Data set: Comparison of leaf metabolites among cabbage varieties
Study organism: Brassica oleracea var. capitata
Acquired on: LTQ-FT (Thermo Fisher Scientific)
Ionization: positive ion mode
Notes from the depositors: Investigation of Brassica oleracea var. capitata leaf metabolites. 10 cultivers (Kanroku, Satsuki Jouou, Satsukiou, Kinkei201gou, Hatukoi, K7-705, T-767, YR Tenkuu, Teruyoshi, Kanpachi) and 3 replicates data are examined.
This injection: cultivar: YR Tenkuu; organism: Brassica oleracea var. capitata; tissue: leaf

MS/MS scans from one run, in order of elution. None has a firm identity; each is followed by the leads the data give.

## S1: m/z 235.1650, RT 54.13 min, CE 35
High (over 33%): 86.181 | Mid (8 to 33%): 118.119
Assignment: Ion formula C10H23N2O4+; adduct and structure open. A better scan would help confirm this. Much of the strong signal is not assigned to this ion. The spectrum may be mixed.

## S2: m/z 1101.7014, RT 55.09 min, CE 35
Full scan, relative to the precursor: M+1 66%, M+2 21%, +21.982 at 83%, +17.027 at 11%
High (over 33%): 665.255 [C32H37N6O10+] | Mid (8 to 33%): 1083.590 / 647.292 / 485.280 / 1043.508 | Low (up to 8%): 607.280 / 891.398 / 486.287 / 988.447 / 970.490 / 504.259 / 892.363 / 598.353 / 834.545 / 391.280 / 632.449 / 745.413 / 1073.463
Assignment: [M+H]+ of C60H92N8O11; a weak lead is Aureobasidin A, CCC(C)C1NC(=O)C2CCCN2C(=O)C(Cc2ccccc2)N(C)C(=O)C(Cc2ccccc2)NC(=O)C(C(C)C)N(C)C(=O)C(C(C)CC)OC(=O)C(C(C)(C)O)N(C)C(=O)C(CC(C)C)NC(=O)C(C(C)C)N(C)C1=O or something close to it. A better scan would help confirm this. Confidence 0.58.
Ranked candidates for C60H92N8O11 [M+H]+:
  0.58 Aureobasidin A, CCC(C)C1NC(=O)C2CCCN2C(=O)C(Cc2ccccc2)N(C)C(=O)C(Cc2ccccc2)NC(=O)C(C(C)C)N(C)C(=O)C(C(C)CC)OC(=O)C(C(C)(C)O)N(C)C(=O)C(CC(C)C)NC(=O)C(C(C)C)N(C)C1=O
  0.42 other

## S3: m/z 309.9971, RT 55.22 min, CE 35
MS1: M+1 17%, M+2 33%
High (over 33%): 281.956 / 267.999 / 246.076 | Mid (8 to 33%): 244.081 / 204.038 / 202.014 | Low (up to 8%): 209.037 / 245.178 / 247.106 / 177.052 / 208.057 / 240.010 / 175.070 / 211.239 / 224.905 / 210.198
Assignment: Reads as inorganic or metal-containing ion. A better scan would help confirm this. Confidence 0.78.

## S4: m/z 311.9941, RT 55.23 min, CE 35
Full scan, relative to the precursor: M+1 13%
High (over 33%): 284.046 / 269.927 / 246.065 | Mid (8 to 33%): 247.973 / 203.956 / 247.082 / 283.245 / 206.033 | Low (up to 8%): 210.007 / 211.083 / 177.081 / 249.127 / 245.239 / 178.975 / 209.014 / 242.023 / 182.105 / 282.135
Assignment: Reads as metal adduct ion. A better scan would help confirm this. Confidence 0.69.

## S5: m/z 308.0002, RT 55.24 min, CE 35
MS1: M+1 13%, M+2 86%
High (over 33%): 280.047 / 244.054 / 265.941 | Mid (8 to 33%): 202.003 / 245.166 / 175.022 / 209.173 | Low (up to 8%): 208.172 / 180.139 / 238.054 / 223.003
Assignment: Reads as inorganic or metal-containing ion. A better scan would help confirm this. Confidence 0.78.

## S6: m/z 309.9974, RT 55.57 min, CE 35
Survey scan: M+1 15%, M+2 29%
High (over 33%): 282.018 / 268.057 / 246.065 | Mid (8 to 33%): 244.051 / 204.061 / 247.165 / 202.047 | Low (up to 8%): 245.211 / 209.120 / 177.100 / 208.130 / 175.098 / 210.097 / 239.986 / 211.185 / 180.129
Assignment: Reads as inorganic or metal-containing ion. A better scan would help confirm this. Confidence 0.78.

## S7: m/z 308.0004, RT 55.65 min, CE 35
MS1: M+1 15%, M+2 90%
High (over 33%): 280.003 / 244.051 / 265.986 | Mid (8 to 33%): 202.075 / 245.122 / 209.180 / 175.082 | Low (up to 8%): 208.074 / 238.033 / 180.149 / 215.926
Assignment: Reads as inorganic or metal-containing ion. A better scan would help confirm this. Confidence 0.78.

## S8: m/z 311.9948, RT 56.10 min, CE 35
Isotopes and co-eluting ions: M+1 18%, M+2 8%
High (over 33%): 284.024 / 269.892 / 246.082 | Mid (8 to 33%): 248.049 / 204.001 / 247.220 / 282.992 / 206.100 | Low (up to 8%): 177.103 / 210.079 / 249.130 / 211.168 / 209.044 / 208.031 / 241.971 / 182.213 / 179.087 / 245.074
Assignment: Reads as inorganic or metal-containing ion. A better scan would help confirm this. Confidence 0.78.
